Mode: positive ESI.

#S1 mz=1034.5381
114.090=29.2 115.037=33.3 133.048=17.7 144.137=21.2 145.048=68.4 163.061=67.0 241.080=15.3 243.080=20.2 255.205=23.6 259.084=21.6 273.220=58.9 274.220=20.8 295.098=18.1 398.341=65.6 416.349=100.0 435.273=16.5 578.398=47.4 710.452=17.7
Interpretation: Ion formula probably C50H82NO21+. The selected precursor is its M+2 isotope peak. Estimated probability 0.73. Elutes at 2.4 min.

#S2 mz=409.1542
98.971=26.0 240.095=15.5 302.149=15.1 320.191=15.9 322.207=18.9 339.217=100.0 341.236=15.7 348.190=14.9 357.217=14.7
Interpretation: Ion formula probably C20H26ClN2O5+. A better scan would help confirm this. Elutes at 3.8 min.

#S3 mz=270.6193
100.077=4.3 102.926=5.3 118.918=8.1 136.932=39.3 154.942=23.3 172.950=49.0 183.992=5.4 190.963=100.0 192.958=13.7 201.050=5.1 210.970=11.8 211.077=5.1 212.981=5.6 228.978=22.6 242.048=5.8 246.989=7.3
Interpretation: Reads as inorganic or metal-containing ion. Estimated probability 0.80. Elutes at 5.2 min.

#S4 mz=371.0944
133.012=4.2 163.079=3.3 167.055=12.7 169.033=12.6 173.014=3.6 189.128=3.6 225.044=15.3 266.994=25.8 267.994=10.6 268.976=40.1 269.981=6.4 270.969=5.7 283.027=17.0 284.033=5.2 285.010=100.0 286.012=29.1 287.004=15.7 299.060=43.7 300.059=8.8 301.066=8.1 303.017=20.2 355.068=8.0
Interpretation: Reads as siloxane background ion. Estimated probability 0.95. Elutes at 10.0 min.

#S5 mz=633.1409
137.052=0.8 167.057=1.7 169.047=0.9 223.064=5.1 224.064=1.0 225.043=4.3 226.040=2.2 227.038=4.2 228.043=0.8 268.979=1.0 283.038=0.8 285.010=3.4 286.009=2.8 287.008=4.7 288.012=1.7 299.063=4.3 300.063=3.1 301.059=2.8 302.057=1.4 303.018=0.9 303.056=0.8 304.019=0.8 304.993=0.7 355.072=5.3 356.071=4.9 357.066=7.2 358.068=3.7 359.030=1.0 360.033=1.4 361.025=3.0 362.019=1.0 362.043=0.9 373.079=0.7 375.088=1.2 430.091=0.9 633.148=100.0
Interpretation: C27H30NaO16+; most likely C27H30O16 as [M+Na]+. No structure assigned. This ion alone may not settle the call. Estimated probability 0.70. Elutes at 11.4 min.
Assigned peaks: 633.148 C27H30NaO16+ precursor; 355.072 C8H19O15+; 303.056 C8H15O12+; 299.063 C9H15O11+; 268.979 C6H5O12+; 227.038 C6H11O9+; 169.047 C6H10NaO4+; 167.057 C5H11O6+

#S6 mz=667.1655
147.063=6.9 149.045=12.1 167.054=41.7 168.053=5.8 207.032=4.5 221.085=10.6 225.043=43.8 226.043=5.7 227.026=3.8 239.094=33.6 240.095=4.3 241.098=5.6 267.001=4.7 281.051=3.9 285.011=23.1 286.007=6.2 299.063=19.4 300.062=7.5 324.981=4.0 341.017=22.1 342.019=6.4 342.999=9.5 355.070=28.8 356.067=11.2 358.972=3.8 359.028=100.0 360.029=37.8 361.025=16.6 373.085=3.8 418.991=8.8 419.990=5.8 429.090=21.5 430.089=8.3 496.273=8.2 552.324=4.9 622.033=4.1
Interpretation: Reads as siloxane background ion. Estimated probability 0.95. Elutes at 12.6 min.

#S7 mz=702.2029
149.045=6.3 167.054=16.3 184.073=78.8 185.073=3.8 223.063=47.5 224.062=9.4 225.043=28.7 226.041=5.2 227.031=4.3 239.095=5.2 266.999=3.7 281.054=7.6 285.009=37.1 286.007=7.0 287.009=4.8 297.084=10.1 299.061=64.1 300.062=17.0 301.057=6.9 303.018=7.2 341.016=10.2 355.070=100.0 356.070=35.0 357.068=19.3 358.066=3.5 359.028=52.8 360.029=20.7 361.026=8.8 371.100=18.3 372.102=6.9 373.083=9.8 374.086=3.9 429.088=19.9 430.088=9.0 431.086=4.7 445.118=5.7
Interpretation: Reads as siloxane background ion. Estimated probability 0.95. Elutes at 12.6 min.

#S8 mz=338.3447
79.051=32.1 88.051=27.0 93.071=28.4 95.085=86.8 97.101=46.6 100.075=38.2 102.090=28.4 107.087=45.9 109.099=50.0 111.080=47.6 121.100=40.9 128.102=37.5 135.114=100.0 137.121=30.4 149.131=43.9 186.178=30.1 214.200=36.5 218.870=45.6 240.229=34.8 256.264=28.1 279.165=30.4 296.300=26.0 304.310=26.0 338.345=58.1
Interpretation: Ion formula probably C22H44NO+. Elutes at 13.2 min.

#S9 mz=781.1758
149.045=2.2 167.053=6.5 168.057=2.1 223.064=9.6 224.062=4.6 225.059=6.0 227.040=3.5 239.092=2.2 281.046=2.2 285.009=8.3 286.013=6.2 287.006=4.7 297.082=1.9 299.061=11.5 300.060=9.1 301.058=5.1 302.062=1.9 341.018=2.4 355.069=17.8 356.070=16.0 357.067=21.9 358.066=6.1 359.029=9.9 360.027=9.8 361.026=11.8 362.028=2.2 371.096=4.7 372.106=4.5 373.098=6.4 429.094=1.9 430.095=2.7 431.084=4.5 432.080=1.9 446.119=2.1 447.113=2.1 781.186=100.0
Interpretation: Reads as siloxane background ion. A better scan would help confirm this. Estimated probability 0.93. Elutes at 13.5 min.

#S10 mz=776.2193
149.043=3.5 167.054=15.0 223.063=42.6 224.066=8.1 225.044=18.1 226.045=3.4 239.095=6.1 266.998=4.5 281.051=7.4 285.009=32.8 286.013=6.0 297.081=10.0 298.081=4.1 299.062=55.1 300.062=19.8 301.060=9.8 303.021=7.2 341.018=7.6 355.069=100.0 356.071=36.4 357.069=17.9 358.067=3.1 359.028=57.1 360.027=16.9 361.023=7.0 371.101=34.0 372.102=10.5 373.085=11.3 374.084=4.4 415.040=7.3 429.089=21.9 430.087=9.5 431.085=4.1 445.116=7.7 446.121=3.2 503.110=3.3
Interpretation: Reads as siloxane background ion. Estimated probability 0.95. Elutes at 13.5 min.

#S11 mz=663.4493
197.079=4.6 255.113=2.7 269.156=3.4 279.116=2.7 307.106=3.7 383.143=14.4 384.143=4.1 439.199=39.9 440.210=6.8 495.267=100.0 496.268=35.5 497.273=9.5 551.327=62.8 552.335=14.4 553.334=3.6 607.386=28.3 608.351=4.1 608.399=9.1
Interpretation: [M+H]+ of C42H63O4P, probably Tris(2,4-di-tert-butylphenyl)phosphate, CC(C)(C)c1ccc(OP(=O)(Oc2ccc(C(C)(C)C)cc2C(C)(C)C)Oc2ccc(C(C)(C)C)cc2C(C)(C)C)c(C(C)(C)C)c1. Estimated probability 0.84. Elutes at 13.6 min.
Possible structures for C42H63O4P [M+H]+ (probability): 0.84 Tris(2,4-di-tert-butylphenyl)phosphate, CC(C)(C)c1ccc(OP(=O)(Oc2ccc(C(C)(C)C)cc2C(C)(C)C)Oc2ccc(C(C)(C)C)cc2C(C)(C)C)c(C(C)(C)C)c1; 0.16 something else
Assigned peaks: 607.386 C38H56O4P+ (C4H8 lost); 551.327 C34H48O4P+; 495.267 C30H40O4P+; 439.199 C26H32O4P+; 383.143 C22H24O4P+

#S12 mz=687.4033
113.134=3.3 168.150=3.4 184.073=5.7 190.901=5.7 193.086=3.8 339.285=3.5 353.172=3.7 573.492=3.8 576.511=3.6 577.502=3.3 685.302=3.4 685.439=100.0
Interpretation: Ion formula probably C44H56NaO5+. This ion alone may not settle the call. Elutes at 13.6 min.

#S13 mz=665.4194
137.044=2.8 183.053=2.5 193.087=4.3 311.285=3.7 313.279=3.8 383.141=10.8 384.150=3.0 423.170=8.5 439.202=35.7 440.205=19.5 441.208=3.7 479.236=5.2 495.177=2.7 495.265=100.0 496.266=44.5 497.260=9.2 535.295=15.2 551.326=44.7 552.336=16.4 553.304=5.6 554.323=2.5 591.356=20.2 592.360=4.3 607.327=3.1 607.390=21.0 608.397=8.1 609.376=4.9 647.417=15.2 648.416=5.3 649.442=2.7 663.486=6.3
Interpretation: Ion formula probably C44H57O5+. This ion alone may not settle the call. Some main peaks are unassigned, so the spectrum may be mixed. Elutes at 13.6 min.

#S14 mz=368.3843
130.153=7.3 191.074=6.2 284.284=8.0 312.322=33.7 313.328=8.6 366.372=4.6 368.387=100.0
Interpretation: Composition C24H50NO+; not identified further. Elutes at 13.9 min.

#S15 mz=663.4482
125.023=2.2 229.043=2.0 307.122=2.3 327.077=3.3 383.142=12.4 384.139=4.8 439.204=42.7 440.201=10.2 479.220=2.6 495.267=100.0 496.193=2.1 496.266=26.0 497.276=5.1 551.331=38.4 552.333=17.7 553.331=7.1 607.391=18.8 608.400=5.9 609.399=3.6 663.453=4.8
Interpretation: [M+H]+ of C42H63O4P, probably Tris(2,4-di-tert-butylphenyl)phosphate, CC(C)(C)c1ccc(OP(=O)(Oc2ccc(C(C)(C)C)cc2C(C)(C)C)Oc2ccc(C(C)(C)C)cc2C(C)(C)C)c(C(C)(C)C)c1. Estimated probability 0.84. Elutes at 14.0 min.
Possible structures for C42H63O4P [M+H]+ (probability): 0.84 Tris(2,4-di-tert-butylphenyl)phosphate, CC(C)(C)c1ccc(OP(=O)(Oc2ccc(C(C)(C)C)cc2C(C)(C)C)Oc2ccc(C(C)(C)C)cc2C(C)(C)C)c(C(C)(C)C)c1; 0.16 something else
Assigned peaks: 663.453 C42H64O4P+ precursor; 607.391 C38H56O4P+ (C4H8 lost); 551.331 C34H48O4P+; 497.276 C30H42O4P+; 495.267 C30H40O4P+; 439.204 C26H32O4P+; 383.142 C22H24O4P+

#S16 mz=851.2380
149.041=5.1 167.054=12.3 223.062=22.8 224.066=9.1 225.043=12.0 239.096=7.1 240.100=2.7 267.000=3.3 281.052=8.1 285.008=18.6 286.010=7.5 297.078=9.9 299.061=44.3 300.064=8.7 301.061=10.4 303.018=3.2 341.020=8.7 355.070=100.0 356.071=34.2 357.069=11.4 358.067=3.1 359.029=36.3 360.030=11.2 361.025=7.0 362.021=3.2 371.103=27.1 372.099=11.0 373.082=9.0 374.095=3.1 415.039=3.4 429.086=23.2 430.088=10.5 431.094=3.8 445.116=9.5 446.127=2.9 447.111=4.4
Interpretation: Reads as siloxane background ion. Estimated probability 0.95. Elutes at 14.3 min.

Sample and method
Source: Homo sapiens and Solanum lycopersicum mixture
Instrument: maXis
Study design: Benchmark dataset of defined mixtures of four extracts (NIST human serum, two human fecal samples, tomato seedling) at different ratios, run in triplicate. Three chromatographic conditions were run on a qTOF to test ordination methods.
Run details: serum percent: 100; extract: 70/30 methanol/water, SPE Oasis HLB; material: mixture of human serum (NIST SRM 1950), human fecal extracts and tomato seedling extract
Study: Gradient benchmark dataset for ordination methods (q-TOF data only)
